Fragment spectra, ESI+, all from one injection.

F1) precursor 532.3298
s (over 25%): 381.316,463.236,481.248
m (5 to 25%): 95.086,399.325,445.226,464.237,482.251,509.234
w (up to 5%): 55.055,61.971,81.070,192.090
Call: Ion formula C27H50NO7S+; adduct and structure open. This scan alone may not settle the call. Some main peaks are unassigned, so the spectrum may be mixed. RT 4.9 min.

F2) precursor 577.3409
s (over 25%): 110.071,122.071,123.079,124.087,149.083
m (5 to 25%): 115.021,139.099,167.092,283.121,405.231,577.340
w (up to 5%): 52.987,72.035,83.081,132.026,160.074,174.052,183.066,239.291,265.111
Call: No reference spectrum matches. No confident formula. Low-mass fragments fit 124.087 C6H10N3+, 122.071 C6H8N3+, 110.071 C5H8N3+. Often a marker: 110.071 (histidine immonium); isomers are possible. RT 4.8 min.

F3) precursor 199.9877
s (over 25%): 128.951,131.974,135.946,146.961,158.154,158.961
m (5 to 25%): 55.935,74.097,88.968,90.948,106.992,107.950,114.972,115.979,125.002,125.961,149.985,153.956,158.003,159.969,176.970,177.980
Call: Reads as inorganic or metal-containing ion. RT 4.9 min.

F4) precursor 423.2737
s (over 25%): 130.065,405.264 [C24H37O5+ (H2O lost)]
m (5 to 25%): 81.070 [C6H9+],93.070 [C7H9+],95.086 [C7H11+],105.070 [C8H9+],107.086 [C8H11+],133.101 [C10H13+],135.117 [C10H15+],145.101 [C11H13+],147.117 [C11H15+],159.117 [C12H15+],168.102,180.102,293.186,323.236 [C23H31O+],341.248 [C23H33O2+ (CH6O4 lost)],351.232 [C24H31O2+ (H8O4 lost)],369.242 [C24H33O3+ (3 H2O lost)],371.258,387.253 [C24H35O4+ (2 H2O lost)],406.267
Call: C24H39O6+; most likely C24H38O6 as [M+H]+. No structure assigned. This scan alone may not settle the call. RT 4.9 min.

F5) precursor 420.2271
s (over 25%): 130.065 [C9H8N+],166.086 [C9H12NO2+],295.143 [C18H19N2O2+]
m (5 to 25%): 180.102 [C10H14NO2+],291.169 [C16H23N2O3+],296.147
w (up to 5%): 81.070,173.134,303.168
Call: Best ion formula, uncertain: C25H30N3O3+. RT 4.8 min.

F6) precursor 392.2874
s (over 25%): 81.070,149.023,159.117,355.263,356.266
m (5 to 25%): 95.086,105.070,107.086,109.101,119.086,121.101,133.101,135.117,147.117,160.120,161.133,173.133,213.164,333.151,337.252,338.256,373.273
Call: Ion formula C24H39O4+; adduct and structure open. The selected precursor is its M+1 isotope peak. RT 4.8 min.

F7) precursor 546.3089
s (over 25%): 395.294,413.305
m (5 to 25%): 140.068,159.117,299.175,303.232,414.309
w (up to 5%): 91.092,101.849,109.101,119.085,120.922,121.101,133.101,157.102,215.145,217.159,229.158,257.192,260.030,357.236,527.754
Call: Ion formula C27H48NO8S+; adduct and structure open. This scan alone may not settle the call. RT 4.9 min.

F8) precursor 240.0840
s (over 25%): 87.044 [C4H7O2+],158.081 [C7H12NO3+ (C2H3NaO2 lost)],172.097 [C8H14NO3+ (CHNaO2 lost)]
m (5 to 25%): 89.060 [C4H9O2+],218.007,240.086 [C9H15NNaO5+ precursor]
w (up to 5%): 56.070,57.070 [C4H9+],69.070 [C5H9+],71.971,80.110,102.029,151.848
Call: Best ion formula, uncertain: C9H15NNaO5+. Another ion of the same compound would help confirm this. RT 4.8 min.

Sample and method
Organism or sample type: Mus musculus
Mass spectrometer: Q Exactive
Preparation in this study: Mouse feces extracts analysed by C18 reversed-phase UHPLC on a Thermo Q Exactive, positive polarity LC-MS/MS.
This injection: genotype: Fpr1 knockout; material: feces; medium: high-fat diet
Data set: SEED - Fpr1
